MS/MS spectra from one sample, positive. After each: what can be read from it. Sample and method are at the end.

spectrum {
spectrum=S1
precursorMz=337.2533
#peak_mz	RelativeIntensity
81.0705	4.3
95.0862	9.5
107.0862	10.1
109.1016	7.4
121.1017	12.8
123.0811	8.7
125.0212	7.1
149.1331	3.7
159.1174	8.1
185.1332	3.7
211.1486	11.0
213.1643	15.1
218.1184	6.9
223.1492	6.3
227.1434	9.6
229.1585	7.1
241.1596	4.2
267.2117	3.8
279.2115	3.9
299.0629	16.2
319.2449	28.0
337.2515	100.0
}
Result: Small ions: 159.1174 C12H15+, 149.1331 C11H17+, 123.0811 C8H11O+, 121.1017 C9H13+, 109.1016 C8H13+, 107.0862 C8H11+, 95.0862 C7H11+, 81.0705 C6H9+. Retention 17.7 min.

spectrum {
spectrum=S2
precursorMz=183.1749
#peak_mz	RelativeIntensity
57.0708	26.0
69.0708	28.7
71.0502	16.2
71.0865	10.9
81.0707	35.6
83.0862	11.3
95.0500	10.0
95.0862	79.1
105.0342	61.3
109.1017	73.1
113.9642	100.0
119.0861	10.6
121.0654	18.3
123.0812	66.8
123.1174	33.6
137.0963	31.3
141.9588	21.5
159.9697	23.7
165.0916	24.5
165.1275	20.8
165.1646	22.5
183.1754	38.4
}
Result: C12H23O+; most likely C12H22O as [M+H]+. No structure assigned. Retention 17.6 min.

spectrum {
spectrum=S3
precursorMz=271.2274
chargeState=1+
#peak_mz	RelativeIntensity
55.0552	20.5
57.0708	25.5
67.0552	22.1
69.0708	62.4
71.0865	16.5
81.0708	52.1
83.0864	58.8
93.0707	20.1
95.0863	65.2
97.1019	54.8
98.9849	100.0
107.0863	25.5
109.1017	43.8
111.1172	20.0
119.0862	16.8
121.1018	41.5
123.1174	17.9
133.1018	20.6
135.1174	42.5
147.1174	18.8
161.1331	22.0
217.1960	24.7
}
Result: Tentative composition C16H31O3+. Confidence 0.77. Retention 17.4 min.
Annotated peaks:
  217.1960 C16H25+
  147.1174 C11H15+
  135.1174 C10H15+
  133.1018 C10H13+
  123.1174 C9H15+
  121.1018 C9H13+
  119.0862 C9H11+
  111.1172 C8H15+
  109.1017 C8H13+
  107.0863 C8H11+
  97.1019 C7H13+
  95.0863 C7H11+
  93.0707 C7H9+
  83.0864 C6H11+
  81.0708 C6H9+
  71.0865 C5H11+
  69.0708 C5H9+
  67.0552 C5H7+
  57.0708 C4H9+
  55.0552 C4H7+

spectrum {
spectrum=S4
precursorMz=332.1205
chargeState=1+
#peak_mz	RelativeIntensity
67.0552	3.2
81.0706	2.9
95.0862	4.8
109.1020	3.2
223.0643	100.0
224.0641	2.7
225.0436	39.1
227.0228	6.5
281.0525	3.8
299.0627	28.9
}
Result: Reads as siloxane background ion. Confidence 0.95. Retention 17.6 min.

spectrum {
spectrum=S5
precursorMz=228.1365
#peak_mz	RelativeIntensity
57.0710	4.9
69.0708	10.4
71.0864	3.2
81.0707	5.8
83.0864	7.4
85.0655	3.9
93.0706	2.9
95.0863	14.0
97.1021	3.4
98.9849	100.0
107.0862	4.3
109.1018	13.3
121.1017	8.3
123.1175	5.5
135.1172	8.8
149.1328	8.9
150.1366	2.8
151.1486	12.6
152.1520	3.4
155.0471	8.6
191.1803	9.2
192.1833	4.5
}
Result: Tentative composition C8H23NO4P+. This ion alone may not settle the call. Confidence 0.88. Retention 17.5 min.
Annotated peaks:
  155.0471 C4H12O4P+
  109.1018 C8H13+
  107.0862 C8H11+
  98.9849 H4O4P+
  95.0863 C7H11+
  83.0864 C6H11+
  81.0707 C6H9+
  69.0708 C5H9+
  57.0710 C4H9+

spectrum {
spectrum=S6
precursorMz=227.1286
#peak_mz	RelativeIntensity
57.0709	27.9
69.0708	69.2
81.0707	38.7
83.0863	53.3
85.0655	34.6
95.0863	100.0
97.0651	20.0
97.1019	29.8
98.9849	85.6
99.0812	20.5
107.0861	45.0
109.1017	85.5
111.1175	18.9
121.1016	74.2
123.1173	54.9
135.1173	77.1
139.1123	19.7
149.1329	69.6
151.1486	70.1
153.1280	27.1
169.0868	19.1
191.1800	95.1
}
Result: C12H19O4+; most likely C12H18O4 as [M+H]+. No structure assigned. Confidence 0.90. Retention 17.5 min.
Annotated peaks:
  169.0868 C9H13O3+
  153.1280 C10H17O+
  149.1329 C11H17+
  139.1123 C9H15O+
  135.1173 C10H15+
  123.1173 C9H15+
  121.1016 C9H13+
  111.1175 C8H15+
  109.1017 C8H13+
  107.0861 C8H11+
  99.0812 C6H11O+
  97.1019 C7H13+
  97.0651 C6H9O+
  95.0863 C7H11+
  85.0655 C5H9O+
  83.0863 C6H11+
  81.0707 C6H9+
  69.0708 C5H9+
  57.0709 C4H9+

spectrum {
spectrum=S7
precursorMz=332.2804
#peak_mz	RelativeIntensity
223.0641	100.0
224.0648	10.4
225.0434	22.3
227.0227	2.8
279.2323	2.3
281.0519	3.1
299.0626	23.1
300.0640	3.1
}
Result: Reads as siloxane background ion. Confidence 0.95. Retention 17.7 min.

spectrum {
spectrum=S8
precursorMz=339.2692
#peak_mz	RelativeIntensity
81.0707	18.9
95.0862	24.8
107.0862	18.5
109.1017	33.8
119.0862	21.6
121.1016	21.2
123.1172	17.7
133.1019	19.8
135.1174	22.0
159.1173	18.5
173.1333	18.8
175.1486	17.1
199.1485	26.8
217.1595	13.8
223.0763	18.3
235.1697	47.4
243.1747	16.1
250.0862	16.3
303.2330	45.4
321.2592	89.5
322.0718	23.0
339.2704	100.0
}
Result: Tentative composition C24H35O+. A better scan would help confirm this. Confidence 0.82. Retention 17.5 min.
Annotated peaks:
  339.2704 precursor
  321.2592 C24H33+
  243.1747 C17H23O+
  217.1595 C15H21O+
  199.1485 C15H19+
  175.1486 C13H19+
  173.1333 C13H17+
  159.1173 C12H15+
  135.1174 C10H15+
  133.1019 C10H13+
  123.1172 C9H15+
  121.1016 C9H13+
  119.0862 C9H11+
  109.1017 C8H13+
  107.0862 C8H11+
  95.0862 C7H11+
  81.0707 C6H9+

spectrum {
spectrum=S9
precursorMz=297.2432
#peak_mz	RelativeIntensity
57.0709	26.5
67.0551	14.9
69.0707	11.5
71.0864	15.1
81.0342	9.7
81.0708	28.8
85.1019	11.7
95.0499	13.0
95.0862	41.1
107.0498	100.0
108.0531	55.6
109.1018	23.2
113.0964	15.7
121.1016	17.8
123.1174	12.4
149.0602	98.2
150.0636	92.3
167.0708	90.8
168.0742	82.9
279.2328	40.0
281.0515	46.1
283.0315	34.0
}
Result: C18H33O3+; most likely C18H32O3 as [M+H]+. No structure assigned. Retention 17.7 min.

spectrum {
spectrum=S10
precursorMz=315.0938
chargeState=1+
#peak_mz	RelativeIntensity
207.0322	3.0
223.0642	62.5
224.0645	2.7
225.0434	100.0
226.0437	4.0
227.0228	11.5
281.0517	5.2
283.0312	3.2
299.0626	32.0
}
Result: Reads as siloxane background ion. Confidence 0.95. Retention 17.4 min.

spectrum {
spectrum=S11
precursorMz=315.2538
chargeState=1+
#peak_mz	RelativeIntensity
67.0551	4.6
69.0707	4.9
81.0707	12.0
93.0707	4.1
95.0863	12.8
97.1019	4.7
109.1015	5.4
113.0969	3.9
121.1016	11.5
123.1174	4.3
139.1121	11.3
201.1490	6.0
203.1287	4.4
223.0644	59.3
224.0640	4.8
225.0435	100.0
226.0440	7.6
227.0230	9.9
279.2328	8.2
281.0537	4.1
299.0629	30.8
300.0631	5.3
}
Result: Ion formula C18H35O4+; adduct and structure open. Much of the strong signal is not assigned to this ion. Retention 17.7 min.

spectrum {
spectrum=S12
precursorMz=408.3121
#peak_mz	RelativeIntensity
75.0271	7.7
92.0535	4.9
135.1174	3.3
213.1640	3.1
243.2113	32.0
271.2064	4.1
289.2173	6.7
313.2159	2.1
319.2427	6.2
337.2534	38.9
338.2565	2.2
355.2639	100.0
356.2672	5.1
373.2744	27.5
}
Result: Tentatively 7alpha-hydroxy-3-oxo-5beta-cholan-24-oate, CC(CCC(=O)O)C1CCC2C3C(O)CC4CC(=O)CCC4(C)C3CCC12C or a related isomer (C24H38O4, [M+NH4]+). Likely class: Steroids and steroid derivatives. Confidence 0.65. Retention 17.6 min.
Structure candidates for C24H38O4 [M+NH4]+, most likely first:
  Apocholic acid, CC(CCC(=O)O)C1CCC2=C3CCC4CC(O)CCC4(C)C3CC(O)C21C, p=0.30
  7alpha-hydroxy-3-oxo-5beta-cholan-24-oate, CC(CCC(=O)O)C1CCC2C3C(O)CC4CC(=O)CCC4(C)C3CCC12C, p=0.12
  none of these, p=0.58
Annotated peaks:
  373.2744 C24H37O3+
  355.2639 C24H35O2+
  337.2534 C24H33O+
  319.2427 C24H31+
  289.2173 C19H29O2+
  243.2113 C18H27+

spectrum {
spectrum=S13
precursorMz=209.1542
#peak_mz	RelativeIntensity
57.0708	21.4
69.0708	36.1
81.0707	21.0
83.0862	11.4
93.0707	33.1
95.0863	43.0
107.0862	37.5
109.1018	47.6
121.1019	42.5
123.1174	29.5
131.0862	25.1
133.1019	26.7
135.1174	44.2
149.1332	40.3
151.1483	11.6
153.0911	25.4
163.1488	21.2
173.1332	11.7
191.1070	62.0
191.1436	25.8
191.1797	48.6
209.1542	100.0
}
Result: Ion formula C13H21O2+; adduct and structure open. Confidence 1.00. Retention 17.4 min.
Annotated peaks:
  209.1542 precursor
  191.1436 C13H19O+
  173.1332 C13H17+
  163.1488 C12H19+
  153.0911 C9H13O2+
  151.1483 C11H19+
  149.1332 C11H17+
  135.1174 C10H15+
  133.1019 C10H13+
  131.0862 C10H11+
  123.1174 C9H15+
  121.1019 C9H13+
  109.1018 C8H13+
  107.0862 C8H11+
  95.0863 C7H11+
  93.0707 C7H9+
  83.0862 C6H11+
  81.0707 C6H9+
  69.0708 C5H9+
  57.0708 C4H9+

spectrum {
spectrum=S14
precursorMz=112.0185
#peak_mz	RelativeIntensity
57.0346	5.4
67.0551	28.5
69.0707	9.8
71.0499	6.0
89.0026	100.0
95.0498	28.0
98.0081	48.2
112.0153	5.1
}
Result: No annotation. Retention 17.5 min.

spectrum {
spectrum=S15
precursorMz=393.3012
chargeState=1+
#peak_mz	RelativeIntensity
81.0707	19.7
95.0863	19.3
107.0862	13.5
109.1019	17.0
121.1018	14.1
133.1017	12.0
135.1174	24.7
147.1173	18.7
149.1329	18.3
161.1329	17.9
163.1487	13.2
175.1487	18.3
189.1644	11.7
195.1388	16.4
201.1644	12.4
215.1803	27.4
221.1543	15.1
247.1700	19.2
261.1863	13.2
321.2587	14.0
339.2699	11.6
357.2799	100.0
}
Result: [M+H]+ of C24H40O4; probably Deoxycholic acid, CC(CCC(=O)O)C1CCC2C3CCC4CC(O)CCC4(C)C3CC(O)C12C or a near isomer. Confidence 0.70. Retention 17.5 min.
Structure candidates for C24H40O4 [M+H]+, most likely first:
  Deoxycholic acid, CC(CCC(=O)O)C1CCC2C3CCC4CC(O)CCC4(C)C3CC(O)C12C, p=0.38
  Hyodeoxycholic acid, CC(CCC(=O)O)C1CCC2C3CC(O)C4CC(O)CCC4(C)C3CCC12C, p=0.11
  ChenoDeoxyCholic acid, CC(CCC(=O)O)C1CCC2C3C(O)CC4CC(O)CCC4(C)C3CCC12C, p=0.11
  CC(CCC(=O)O)C1CCC2C3CCC4CC(O)CCC4(C)C3C(O)CC12C, p=0.04
  none of these, p=0.36
Annotated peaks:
  357.2799 C24H37O2+
  339.2699 C24H35O+
  321.2587 C24H33+
  261.1863 C17H25O2+
  247.1700 C16H23O2+
  221.1543 C14H21O2+
  215.1803 C16H23+
  201.1644 C15H21+
  195.1388 C12H19O2+
  189.1644 C14H21+
  175.1487 C13H19+
  163.1487 C12H19+
  161.1329 C12H17+
  149.1329 C11H17+
  147.1173 C11H15+
  135.1174 C10H15+
  133.1017 C10H13+
  121.1018 C9H13+
  109.1019 C8H13+
  107.0862 C8H11+
  95.0863 C7H11+
  81.0707 C6H9+

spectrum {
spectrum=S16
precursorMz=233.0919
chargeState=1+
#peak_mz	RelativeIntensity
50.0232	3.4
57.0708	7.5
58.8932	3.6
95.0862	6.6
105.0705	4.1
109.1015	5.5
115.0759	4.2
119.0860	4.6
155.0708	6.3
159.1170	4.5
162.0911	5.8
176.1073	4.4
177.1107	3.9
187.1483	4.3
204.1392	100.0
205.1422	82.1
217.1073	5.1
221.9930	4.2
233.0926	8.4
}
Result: Ion formula C8H19NaO4P+; adduct and structure open. This ion alone may not settle the call. Much of the strong signal is not assigned to this ion. Retention 17.8 min.

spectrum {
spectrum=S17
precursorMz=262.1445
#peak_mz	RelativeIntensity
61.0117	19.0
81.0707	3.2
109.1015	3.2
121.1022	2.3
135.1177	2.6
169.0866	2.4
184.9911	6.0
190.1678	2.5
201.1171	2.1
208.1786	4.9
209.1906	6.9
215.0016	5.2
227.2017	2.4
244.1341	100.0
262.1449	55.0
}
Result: Tentative composition C15H20NO3+. This ion alone may not settle the call. Confidence 0.70. Retention 17.8 min.
Annotated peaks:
  262.1449 precursor
  244.1341 C15H18NO2+

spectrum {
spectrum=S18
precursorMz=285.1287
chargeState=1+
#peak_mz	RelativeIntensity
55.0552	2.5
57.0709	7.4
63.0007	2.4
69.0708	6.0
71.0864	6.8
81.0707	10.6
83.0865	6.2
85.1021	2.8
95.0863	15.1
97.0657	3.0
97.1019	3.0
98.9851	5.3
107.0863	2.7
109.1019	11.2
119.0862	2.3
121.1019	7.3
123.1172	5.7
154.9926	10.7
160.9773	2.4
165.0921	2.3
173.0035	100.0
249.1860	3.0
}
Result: Small ions: 123.1172 C9H15+, 121.1019 C9H13+, 109.1019 C8H13+, 95.0863 C7H11+, 83.0865 C6H11+, 81.0707 C6H9+, 71.0864 C5H11+, 69.0708 C5H9+, 57.0709 C4H9+. Retention 17.4 min.

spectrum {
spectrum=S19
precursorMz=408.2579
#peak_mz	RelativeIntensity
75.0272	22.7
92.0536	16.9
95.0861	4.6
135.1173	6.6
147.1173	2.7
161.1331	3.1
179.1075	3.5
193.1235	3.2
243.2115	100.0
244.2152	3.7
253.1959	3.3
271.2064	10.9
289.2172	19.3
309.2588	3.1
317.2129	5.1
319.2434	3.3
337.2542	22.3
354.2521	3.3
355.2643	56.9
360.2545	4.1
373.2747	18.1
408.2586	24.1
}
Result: Tentative composition C23H38NO3S+. Confidence 0.57. Retention 17.6 min.
Structure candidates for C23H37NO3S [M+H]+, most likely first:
  CSCCNC(=O)C1CC23CCC4C(C)(C(=O)O)CCCC4(C)C2CCC1C3 (in silico), p=0.11
  none of these, p=0.89
Annotated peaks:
  408.2586 precursor
  360.2545 C22H34NO3+
  317.2129 C20H29O3+
  289.2172 C19H29O2+
  271.2064 C19H27O+
  243.2115 C18H27+
  135.1173 C10H15+
  95.0861 C7H11+
  92.0536 C3H10NS+
  75.0272 C3H7S+

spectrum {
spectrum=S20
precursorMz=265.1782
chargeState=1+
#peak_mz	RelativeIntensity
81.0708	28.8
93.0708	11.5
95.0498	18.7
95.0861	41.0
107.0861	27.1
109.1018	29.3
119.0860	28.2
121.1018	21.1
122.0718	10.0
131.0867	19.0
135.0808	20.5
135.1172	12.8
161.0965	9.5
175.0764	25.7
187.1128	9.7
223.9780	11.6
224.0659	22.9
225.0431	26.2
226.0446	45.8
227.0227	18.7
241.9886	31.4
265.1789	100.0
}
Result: Tentative composition C14H26NaO3+. This ion alone may not settle the call. Confidence 0.82. Retention 17.7 min.
Annotated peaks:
  265.1789 precursor
  135.1172 C10H15+
  135.0808 C9H11O+
  131.0867 C10H11+
  121.1018 C9H13+
  119.0860 C9H11+
  109.1018 C8H13+
  107.0861 C8H11+
  95.0861 C7H11+
  95.0498 C6H7O+
  93.0708 C7H9+
  81.0708 C6H9+

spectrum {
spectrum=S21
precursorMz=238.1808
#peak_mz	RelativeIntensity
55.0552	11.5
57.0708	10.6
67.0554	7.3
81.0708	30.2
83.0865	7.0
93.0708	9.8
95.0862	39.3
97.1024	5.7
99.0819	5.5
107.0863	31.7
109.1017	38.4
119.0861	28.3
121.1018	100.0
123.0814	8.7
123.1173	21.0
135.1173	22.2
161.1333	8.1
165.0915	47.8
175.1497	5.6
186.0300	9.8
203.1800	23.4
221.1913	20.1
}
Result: C14H24NO2+; most likely C14H20O2 as [M+NH4]+. No structure assigned. Confidence 0.82. Retention 17.4 min.
Annotated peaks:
  175.1497 C13H19+
  165.0915 C10H13O2+
  161.1333 C12H17+
  135.1173 C10H15+
  123.1173 C9H15+
  123.0814 C8H11O+
  121.1018 C9H13+
  119.0861 C9H11+
  109.1017 C8H13+
  107.0863 C8H11+
  99.0819 C6H11O+
  97.1024 C7H13+
  95.0862 C7H11+
  93.0708 C7H9+
  83.0865 C6H11+
  81.0708 C6H9+
  67.0554 C5H7+
  57.0708 C4H9+
  55.0552 C4H7+

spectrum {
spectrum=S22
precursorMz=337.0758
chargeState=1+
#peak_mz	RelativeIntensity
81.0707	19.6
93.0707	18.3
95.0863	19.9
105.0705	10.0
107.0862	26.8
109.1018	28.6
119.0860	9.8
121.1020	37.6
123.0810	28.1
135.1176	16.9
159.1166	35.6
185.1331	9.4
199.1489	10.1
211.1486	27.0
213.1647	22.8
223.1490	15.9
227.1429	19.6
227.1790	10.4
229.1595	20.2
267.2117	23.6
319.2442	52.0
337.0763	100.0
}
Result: Small ions: 135.1176 C10H15+, 123.0810 C8H11O+, 121.1020 C9H13+, 119.0860 C9H11+, 109.1018 C8H13+, 107.0862 C8H11+, 105.0705 C8H9+, 95.0863 C7H11+, 93.0707 C7H9+, 81.0707 C6H9+. Retention 17.7 min.

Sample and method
Source given for the study: C57BL/6
Acquired on: Q-Exactive
Study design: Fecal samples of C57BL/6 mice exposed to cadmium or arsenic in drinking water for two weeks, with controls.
Method: nanoLC Q-Exactive positive DDA
Project: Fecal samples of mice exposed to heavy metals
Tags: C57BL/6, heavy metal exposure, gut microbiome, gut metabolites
